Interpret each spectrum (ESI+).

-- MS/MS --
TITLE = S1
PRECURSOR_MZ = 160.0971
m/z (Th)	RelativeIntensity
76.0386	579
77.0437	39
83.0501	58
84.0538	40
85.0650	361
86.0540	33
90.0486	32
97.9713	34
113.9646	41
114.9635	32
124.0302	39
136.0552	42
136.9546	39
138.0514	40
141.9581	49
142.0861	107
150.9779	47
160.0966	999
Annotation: C7H14NO3+; most likely C7H13NO3 as [M+H]+. No structure assigned. (p = 0.79). It comes off at 1.5 min.
Annotated peaks: 160.0966 = C7H14NO3+ precursor; 142.0861 = C7H12NO2+ loss of H2O; 85.0650 = C5H9O+ loss of C2H5NO2; 83.0501 = C5H7O+ loss of C2H7NO2; 76.0386 = C2H6NO2+ loss of C5H8O

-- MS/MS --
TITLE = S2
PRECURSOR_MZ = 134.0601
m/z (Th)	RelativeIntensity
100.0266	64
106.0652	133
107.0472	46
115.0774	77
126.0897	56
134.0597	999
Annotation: C8H8NO+; most likely C8H7NO as [M+H]+. No structure assigned. It comes off at 1.5 min.

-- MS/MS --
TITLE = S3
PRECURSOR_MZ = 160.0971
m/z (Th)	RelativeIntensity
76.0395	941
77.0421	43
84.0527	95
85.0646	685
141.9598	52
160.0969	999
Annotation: C7H14NO3+; most likely C7H13NO3 as [M+H]+. No structure assigned. A better scan would help confirm this. (p = 0.93). It comes off at 1.5 min.
Possible structures for C7H13NO3 [M+H]+ (probability): Gly-C5:0, CCCCC(=O)NCC(=O)O 6%; Isovalerylglycine, CC(C)CC(=O)NCC(=O)O 6%; not listed 88%
Annotated peaks: 160.0969 = C7H14NO3+ precursor; 85.0646 = C5H9O+ loss of C2H5NO2; 76.0395 = C2H6NO2+ loss of C5H8O

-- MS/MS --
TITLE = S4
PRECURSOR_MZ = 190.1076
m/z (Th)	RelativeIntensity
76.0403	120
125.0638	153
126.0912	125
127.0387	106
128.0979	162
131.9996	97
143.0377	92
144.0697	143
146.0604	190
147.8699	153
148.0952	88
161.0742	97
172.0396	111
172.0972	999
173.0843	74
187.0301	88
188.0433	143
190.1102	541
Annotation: Losses from the precursor: H2O to 172.0972, CH2O2 + H2O to 126.0912. Formula candidates: C8H16NO4+ 0.84. If right, neutral C8H15NO4, [M+H]+. Assuming C8H16NO4+: fragments: 172.0972 C8H14NO3+, 127.0387 C6H7O3+, 126.0912 C7H12NO+, 76.0403 C2H6NO2+. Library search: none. It comes off at 1.5 min.

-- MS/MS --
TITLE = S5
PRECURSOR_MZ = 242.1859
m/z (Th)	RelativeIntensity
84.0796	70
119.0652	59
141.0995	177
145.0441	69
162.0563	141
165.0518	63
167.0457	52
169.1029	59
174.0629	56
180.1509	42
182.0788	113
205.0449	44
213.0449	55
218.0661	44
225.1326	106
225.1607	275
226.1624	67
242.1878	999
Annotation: Losses from the precursor: NH3 to 225.1607. Fragments with one fitting formula: 84.0796 C5H10N+. Often a marker: 84.0796 (lysine or pipecolate immonium); isomers are possible. No formula scored well. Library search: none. It comes off at 1.5 min.

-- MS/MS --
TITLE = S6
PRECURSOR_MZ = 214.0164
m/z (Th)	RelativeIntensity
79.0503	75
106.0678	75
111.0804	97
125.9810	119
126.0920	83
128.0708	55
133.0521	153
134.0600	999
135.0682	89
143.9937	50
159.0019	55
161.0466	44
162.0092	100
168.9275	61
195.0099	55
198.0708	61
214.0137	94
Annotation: C8H8NO4S+; most likely C8H7NO4S as [M+H]+. No structure assigned. (p = 0.85). It comes off at 1.5 min.
Possible structures for C8H7NO4S [M+H]+ (probability): Indoxyl sulfate, O=S(=O)(O)Oc1c[nH]c2ccccc12 44%; not listed 56%
Annotated peaks: 134.0600 = C8H8NO+ loss of SO3; 125.9810 = C4NO4+ loss of C4H8S

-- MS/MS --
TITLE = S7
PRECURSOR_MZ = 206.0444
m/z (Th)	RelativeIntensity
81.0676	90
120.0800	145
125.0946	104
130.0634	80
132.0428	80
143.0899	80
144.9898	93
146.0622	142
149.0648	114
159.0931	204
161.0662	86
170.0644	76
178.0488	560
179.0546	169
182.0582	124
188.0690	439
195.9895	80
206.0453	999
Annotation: Ion formula C10H8NO4+; adduct and structure open. It comes off at 1.5 min.

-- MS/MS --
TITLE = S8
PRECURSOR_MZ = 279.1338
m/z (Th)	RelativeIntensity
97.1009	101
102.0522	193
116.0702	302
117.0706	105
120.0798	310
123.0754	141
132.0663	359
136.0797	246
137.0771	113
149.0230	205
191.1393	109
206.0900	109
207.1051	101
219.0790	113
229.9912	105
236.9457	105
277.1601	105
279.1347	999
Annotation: Fragments with one fitting formula: 116.0702 C5H10NO2+, 97.1009 C7H13+. Formula candidates: C14H19N2O4+ 0.17. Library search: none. It comes off at 1.5 min.

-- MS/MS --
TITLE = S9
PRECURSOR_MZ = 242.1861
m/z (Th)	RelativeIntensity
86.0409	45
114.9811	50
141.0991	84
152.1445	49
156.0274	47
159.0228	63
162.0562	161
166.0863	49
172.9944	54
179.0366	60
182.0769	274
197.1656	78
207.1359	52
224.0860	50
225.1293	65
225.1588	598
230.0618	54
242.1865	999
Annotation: Tentative composition C12H24N3O2+. It comes off at 1.5 min.

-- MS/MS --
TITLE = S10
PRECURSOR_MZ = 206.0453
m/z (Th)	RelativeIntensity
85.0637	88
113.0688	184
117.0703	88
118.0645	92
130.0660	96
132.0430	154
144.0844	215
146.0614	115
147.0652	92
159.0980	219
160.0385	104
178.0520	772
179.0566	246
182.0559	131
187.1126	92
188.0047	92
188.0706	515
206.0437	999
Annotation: Tentative composition C10H8NO4+. A better scan would help confirm this. It comes off at 1.6 min.

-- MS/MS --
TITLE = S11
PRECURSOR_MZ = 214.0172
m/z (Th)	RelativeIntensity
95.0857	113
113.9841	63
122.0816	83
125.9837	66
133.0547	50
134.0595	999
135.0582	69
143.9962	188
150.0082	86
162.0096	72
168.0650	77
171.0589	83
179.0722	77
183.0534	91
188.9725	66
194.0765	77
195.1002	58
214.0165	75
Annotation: [M+H]+ of C8H7NO4S; a weak lead is Indoxyl sulfate, O=S(=O)(O)Oc1c[nH]c2ccccc12 or something close to it. Likely class: Organic sulfuric acids and derivatives. (p = 0.67). It comes off at 1.6 min.
Possible structures for C8H7NO4S [M+H]+ (probability): Indoxyl sulfate, O=S(=O)(O)Oc1c[nH]c2ccccc12 44%; not listed 56%
Annotated peaks: 214.0165 = C8H8NO4S+ precursor; 134.0595 = C8H8NO+ loss of SO3

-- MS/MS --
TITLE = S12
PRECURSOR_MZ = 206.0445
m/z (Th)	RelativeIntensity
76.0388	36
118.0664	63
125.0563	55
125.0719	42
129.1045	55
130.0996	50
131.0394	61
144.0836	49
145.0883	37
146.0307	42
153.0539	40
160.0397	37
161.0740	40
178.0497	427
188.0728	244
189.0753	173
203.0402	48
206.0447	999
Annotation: Ion formula C10H8NO4+; adduct and structure open. It comes off at 1.6 min.

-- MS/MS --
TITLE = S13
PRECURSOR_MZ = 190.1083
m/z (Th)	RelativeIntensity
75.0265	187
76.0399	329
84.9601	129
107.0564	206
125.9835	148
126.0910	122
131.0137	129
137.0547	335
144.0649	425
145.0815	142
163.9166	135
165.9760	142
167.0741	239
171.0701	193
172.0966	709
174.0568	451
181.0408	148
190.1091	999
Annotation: Tentative composition C8H16NO4+. It comes off at 1.6 min.

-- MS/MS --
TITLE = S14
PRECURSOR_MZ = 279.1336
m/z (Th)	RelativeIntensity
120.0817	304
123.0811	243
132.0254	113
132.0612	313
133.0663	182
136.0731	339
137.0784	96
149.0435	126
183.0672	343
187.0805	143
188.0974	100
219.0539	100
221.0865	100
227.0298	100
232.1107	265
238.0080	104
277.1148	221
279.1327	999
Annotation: Tentative composition C14H19N2O4+. A better scan would help confirm this. It comes off at 1.6 min.

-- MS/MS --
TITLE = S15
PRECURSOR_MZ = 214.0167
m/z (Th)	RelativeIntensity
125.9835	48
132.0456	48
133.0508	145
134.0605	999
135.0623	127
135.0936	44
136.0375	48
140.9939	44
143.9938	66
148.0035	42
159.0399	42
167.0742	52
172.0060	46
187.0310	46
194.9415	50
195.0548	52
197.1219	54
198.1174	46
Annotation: C8H8NO4S+; most likely C8H7NO4S as [M+H]+. No structure assigned. A better scan would help confirm this. (p = 0.92). It comes off at 1.6 min.
Possible structures for C8H7NO4S [M+H]+ (probability): Indoxyl sulfate, O=S(=O)(O)Oc1c[nH]c2ccccc12 29%; not listed 71%
Annotated peaks: 172.0060 = C6H6NO3S+ loss of C2H2O; 134.0605 = C8H8NO+ loss of SO3; 132.0456 = C8H6NO+ loss of H2O3S; 125.9835 = C4NO4+ loss of C4H8S

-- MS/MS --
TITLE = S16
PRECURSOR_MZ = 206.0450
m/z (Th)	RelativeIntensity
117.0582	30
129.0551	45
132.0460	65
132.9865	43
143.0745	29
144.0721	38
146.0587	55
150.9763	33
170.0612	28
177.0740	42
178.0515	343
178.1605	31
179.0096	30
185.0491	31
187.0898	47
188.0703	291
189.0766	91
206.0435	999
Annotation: C10H8NO4+; most likely C10H7NO4 as [M+H]+. No structure assigned. It comes off at 1.6 min.

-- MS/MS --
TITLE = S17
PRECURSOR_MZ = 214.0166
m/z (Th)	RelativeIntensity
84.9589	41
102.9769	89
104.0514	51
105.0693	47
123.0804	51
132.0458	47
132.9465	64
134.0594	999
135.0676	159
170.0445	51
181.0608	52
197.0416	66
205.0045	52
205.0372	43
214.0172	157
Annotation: [M+H]+ of C8H7NO4S; a weak lead is Indoxyl sulfate, O=S(=O)(O)Oc1c[nH]c2ccccc12 or something close to it. (p = 0.61). It comes off at 1.6 min.
Possible structures for C8H7NO4S [M+H]+ (probability): Indoxyl sulfate, O=S(=O)(O)Oc1c[nH]c2ccccc12 44%; not listed 56%
Annotated peaks: 214.0172 = C8H8NO4S+ precursor; 170.0445 = C7H8NO4+ loss of CS; 134.0594 = C8H8NO+ loss of SO3

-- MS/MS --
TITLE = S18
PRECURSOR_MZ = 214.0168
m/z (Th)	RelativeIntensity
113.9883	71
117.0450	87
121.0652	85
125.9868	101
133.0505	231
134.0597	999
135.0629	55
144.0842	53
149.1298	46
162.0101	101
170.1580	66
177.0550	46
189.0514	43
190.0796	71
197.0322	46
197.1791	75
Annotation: C8H8NO4S+; most likely C8H7NO4S as [M+H]+. No structure assigned. A better scan would help confirm this. (p = 0.90). It comes off at 1.7 min.
Possible structures for C8H7NO4S [M+H]+ (probability): Indoxyl sulfate, O=S(=O)(O)Oc1c[nH]c2ccccc12 30%; not listed 70%
Annotated peaks: 134.0597 = C8H8NO+ loss of SO3; 125.9868 = CH4NO4S+ loss of C7H4

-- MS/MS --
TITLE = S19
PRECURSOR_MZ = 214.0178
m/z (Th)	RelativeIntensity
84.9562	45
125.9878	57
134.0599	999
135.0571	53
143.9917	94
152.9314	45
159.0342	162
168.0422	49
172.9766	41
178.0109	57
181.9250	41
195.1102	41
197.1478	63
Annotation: C8H8NO4S+; most likely C8H7NO4S as [M+H]+. No structure assigned. A better scan would help confirm this. (p = 0.90). It comes off at 1.7 min.
Possible structures for C8H7NO4S [M+H]+ (probability): Indoxyl sulfate, O=S(=O)(O)Oc1c[nH]c2ccccc12 30%; not listed 70%
Annotated peaks: 134.0599 = C8H8NO+ loss of SO3

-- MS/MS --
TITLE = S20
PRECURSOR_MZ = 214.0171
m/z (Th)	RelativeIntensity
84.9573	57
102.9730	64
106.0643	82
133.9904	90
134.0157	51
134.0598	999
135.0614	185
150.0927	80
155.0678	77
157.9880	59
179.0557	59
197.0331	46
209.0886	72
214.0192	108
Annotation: Tentatively Indoxyl sulfate, O=S(=O)(O)Oc1c[nH]c2ccccc12 (C8H7NO4S, [M+H]+). (p = 0.50). It comes off at 1.7 min.
Possible structures for C8H7NO4S [M+H]+ (probability): Indoxyl sulfate, O=S(=O)(O)Oc1c[nH]c2ccccc12 50%; not listed 50%
Annotated peaks: 214.0192 = C8H8NO4S+ precursor; 134.0598 = C8H8NO+ loss of SO3; 133.9904 = C3H4NO3S+ loss of C5H4O; 106.0643 = C7H8N+ loss of CO4S

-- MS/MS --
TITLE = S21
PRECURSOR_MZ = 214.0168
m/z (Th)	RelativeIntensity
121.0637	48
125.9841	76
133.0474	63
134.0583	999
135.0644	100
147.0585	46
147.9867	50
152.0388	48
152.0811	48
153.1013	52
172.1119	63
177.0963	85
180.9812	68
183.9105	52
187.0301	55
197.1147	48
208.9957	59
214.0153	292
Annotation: Ion formula C8H8NO4S+; adduct and structure open. A better scan would help confirm this. Some main peaks are unassigned, so the spectrum may be mixed. It comes off at 1.7 min.

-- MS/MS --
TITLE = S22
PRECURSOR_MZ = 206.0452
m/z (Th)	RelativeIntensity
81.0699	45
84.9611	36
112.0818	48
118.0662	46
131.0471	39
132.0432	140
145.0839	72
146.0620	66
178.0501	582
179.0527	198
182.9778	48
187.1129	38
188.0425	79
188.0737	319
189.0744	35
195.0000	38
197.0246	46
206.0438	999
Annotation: [M+H]+ of C10H7NO4, probably xanthurenic acid, O=C(O)c1cc(O)c2cccc(O)c2n1. It comes off at 1.7 min.

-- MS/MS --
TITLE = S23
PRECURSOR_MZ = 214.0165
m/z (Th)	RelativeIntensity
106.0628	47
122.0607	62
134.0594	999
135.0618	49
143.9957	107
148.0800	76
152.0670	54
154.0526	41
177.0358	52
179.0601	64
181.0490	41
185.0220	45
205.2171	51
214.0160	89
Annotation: C8H8NO4S+; most likely C8H7NO4S as [M+H]+. No structure assigned. (p = 0.85). It comes off at 1.8 min.
Possible structures for C8H7NO4S [M+H]+ (probability): Indoxyl sulfate, O=S(=O)(O)Oc1c[nH]c2ccccc12 44%; not listed 56%
Annotated peaks: 214.0160 = C8H8NO4S+ precursor; 134.0594 = C8H8NO+ loss of SO3; 122.0607 = C7H8NO+ loss of CO3S

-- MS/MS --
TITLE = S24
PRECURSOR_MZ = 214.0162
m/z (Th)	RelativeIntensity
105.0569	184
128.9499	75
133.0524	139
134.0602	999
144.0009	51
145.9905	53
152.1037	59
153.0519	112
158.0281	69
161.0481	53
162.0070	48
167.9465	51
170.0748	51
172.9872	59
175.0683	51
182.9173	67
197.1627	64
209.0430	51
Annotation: Tentative composition C8H8NO4S+. (p = 0.53). It comes off at 1.8 min.
Possible structures for C8H7NO4S [M+H]+ (probability): Indoxyl sulfate, O=S(=O)(O)Oc1c[nH]c2ccccc12 30%; not listed 70%
Annotated peaks: 158.0281 = C6H8NO2S+ loss of C2O2; 145.9905 = C4H4NO3S+ loss of C4H4O; 134.0602 = C8H8NO+ loss of SO3

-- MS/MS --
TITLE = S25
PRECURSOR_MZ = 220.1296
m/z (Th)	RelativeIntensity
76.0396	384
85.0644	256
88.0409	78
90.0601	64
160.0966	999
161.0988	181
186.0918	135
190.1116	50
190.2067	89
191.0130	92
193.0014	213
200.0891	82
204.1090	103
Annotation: Fragments with one fitting formula: 76.0396 C2H6NO2+. Formula candidates: C8H18N3O4+ 0.11. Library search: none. It comes off at 1.8 min.

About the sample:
Source: Mus musculus
Instrument: Bruker impact HD (Q-TOF)
Preparation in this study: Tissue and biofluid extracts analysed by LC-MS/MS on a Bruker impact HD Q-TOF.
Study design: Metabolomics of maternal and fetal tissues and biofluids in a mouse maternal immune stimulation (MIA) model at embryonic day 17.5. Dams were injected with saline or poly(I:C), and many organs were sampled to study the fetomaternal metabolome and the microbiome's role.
Time: embryonic day 17.5
Treatment: poly(I:C) (maternal immune stimulation)
Material: urine
Project: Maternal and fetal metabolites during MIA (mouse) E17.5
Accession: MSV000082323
